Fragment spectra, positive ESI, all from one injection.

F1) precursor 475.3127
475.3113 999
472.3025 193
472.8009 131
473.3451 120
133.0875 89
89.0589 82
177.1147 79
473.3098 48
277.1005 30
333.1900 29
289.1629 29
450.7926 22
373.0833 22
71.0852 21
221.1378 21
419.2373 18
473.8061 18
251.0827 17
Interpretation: Low-mass fragments fit 89.0589 C4H9O2+, 71.0852 C5H11+. tR 7.3 min.

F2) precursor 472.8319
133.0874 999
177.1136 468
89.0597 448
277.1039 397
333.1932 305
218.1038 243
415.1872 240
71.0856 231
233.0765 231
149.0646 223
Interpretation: Low-mass fragments fit 89.0597 C4H9O2+, 71.0856 C5H11+. tR 7.3 min.

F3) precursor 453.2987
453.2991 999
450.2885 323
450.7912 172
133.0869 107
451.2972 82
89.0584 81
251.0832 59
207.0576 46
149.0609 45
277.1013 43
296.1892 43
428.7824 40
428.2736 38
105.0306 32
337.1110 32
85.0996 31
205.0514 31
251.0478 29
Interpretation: Composition C27H42NaO4+; not identified further. This ion alone may not settle the call. tR 7.3 min.

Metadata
Species: Homo sapiens
Mass spectrometer: maXis
Study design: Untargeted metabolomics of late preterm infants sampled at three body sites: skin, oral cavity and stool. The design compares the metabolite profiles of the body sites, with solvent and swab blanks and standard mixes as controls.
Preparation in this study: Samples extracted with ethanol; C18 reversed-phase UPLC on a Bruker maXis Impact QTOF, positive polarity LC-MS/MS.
Material: feces
Method: C18 RP-UPLC maXis Impact positive mode
Clinical group: healthy late preterm infant
